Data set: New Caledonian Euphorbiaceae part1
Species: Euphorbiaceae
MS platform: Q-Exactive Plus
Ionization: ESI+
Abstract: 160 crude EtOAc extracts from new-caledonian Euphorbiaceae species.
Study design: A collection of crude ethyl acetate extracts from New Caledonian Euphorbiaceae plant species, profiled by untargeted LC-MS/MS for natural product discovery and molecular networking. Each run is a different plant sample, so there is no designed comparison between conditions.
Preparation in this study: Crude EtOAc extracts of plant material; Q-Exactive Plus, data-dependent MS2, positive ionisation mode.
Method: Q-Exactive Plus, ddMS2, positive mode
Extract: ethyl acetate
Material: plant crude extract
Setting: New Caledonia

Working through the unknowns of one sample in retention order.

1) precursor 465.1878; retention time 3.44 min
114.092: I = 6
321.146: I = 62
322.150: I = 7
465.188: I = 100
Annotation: Low-mass fragments fit 114.092 C6H12NO+.

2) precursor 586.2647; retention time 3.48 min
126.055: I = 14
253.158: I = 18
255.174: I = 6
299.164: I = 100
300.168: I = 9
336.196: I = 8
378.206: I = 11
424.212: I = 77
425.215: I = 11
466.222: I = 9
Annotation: Low-mass fragments fit 126.055 C6H8NO2+.

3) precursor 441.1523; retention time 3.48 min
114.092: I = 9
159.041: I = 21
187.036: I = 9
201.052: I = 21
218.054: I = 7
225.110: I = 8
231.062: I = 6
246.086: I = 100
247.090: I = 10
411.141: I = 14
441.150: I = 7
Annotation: Low-mass fragments fit 114.092 C6H12NO+.

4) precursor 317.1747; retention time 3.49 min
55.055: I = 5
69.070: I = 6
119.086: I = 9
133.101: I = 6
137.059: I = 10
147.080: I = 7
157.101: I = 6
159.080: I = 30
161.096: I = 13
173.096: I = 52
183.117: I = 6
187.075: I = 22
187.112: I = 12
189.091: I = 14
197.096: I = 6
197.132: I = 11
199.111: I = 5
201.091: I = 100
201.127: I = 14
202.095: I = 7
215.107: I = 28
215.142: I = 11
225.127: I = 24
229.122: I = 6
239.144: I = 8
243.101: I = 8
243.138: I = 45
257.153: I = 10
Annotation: Low-mass fragments fit 157.101 C12H13+, 119.086 C9H11+, 69.070 C5H9+.

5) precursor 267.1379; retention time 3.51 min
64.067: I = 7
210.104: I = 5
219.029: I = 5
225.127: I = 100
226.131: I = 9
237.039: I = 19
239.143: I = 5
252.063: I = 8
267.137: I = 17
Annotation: Unassigned.

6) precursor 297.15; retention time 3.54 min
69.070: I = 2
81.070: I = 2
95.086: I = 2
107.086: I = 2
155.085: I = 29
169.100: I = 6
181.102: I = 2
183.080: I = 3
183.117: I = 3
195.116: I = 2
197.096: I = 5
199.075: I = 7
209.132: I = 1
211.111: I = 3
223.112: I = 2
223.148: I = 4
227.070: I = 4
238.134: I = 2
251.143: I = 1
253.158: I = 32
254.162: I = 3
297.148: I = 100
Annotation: Low-mass fragments fit 155.085 C12H11+, 95.086 C7H11+, 81.070 C6H9+.

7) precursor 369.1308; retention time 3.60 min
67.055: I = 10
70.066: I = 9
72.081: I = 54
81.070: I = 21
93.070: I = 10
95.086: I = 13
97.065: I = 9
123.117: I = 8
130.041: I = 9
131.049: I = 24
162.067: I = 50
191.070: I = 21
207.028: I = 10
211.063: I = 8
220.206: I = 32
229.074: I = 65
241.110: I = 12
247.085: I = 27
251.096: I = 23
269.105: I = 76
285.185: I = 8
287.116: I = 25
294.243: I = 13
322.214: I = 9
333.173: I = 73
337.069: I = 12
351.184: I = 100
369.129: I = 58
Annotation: Low-mass fragments fit 95.086 C7H11+, 81.070 C6H9+, 72.081 C4H10N+.

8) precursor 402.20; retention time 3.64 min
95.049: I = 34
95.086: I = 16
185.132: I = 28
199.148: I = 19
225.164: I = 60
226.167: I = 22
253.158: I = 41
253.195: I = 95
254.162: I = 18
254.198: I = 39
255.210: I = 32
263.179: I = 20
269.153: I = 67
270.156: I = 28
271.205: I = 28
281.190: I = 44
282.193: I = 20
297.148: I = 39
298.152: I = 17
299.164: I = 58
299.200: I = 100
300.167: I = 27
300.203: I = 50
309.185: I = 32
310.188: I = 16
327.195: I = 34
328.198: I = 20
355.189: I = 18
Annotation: Best ion formula, uncertain: C23H29O6+. The selected precursor is its M+1 isotope peak. (p = 0.73)

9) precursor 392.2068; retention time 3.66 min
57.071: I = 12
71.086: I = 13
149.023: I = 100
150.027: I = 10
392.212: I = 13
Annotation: Low-mass fragments fit 71.086 C5H11+, 57.071 C4H9+.

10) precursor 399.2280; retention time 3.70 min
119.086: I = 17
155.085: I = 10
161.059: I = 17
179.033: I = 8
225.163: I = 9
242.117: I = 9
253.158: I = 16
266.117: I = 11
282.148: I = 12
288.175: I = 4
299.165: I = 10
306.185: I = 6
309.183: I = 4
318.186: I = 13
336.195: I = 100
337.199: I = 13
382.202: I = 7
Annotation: Low-mass fragments fit 155.085 C12H11+, 119.086 C9H11+.

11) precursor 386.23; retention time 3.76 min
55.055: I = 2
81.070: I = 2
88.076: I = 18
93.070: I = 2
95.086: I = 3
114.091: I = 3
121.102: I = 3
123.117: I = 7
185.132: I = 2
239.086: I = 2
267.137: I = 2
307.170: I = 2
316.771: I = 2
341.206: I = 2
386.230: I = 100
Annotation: Low-mass fragments fit 123.117 C9H15+, 114.091 C6H12NO+, 88.076 C4H10NO+.

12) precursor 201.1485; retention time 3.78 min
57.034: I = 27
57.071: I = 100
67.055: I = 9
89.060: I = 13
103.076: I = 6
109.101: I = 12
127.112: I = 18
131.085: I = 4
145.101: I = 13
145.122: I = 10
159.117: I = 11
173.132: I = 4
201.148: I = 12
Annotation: Low-mass fragments fit 89.060 C4H9O2+, 57.071 C4H9+, 57.034 C3H5O+.

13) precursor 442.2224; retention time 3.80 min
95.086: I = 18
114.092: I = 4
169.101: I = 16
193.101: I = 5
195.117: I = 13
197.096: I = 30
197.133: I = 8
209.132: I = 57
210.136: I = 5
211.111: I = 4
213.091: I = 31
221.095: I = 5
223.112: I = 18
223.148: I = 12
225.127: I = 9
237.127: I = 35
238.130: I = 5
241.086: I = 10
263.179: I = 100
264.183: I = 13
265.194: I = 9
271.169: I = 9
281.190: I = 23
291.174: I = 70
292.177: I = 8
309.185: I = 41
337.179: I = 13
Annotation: Low-mass fragments fit 169.101 C13H13+, 95.086 C7H11+.

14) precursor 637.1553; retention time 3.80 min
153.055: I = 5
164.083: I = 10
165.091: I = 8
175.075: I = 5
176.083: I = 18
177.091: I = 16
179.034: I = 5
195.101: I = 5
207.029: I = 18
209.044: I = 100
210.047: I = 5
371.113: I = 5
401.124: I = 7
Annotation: No confident match or formula.

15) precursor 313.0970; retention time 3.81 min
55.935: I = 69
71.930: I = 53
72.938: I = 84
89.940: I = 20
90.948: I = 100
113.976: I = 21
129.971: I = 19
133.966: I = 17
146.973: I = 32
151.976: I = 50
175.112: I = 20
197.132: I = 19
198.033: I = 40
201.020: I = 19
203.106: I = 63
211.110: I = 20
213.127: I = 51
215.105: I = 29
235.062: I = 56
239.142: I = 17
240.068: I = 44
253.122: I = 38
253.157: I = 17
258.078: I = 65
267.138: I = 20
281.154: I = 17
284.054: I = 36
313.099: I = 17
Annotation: Reads as iron adduct ion (FeC13H23NO4+). (p = 0.87)

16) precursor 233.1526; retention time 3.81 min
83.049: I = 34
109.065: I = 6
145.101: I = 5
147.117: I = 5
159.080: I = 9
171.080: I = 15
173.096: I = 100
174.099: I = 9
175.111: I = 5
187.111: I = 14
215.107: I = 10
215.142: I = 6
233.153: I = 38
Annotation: Low-mass fragments fit 145.101 C11H13+, 109.065 C7H9O+, 83.049 C5H7O+.

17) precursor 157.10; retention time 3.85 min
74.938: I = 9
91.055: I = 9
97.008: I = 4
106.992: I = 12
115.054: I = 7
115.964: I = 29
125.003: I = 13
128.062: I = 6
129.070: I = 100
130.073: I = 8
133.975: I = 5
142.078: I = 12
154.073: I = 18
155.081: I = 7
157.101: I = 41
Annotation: Low-mass fragments fit 129.070 C10H9+, 115.054 C9H7+, 91.055 C7H7+.

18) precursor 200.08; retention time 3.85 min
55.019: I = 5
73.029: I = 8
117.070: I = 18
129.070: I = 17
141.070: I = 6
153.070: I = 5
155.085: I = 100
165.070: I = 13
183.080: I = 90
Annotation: Low-mass fragments fit 129.070 C10H9+, 117.070 C9H9+, 55.019 C3H3O+.

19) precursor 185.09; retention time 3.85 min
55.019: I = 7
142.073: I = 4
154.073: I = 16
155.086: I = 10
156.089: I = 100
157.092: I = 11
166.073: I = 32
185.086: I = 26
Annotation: Not annotated.
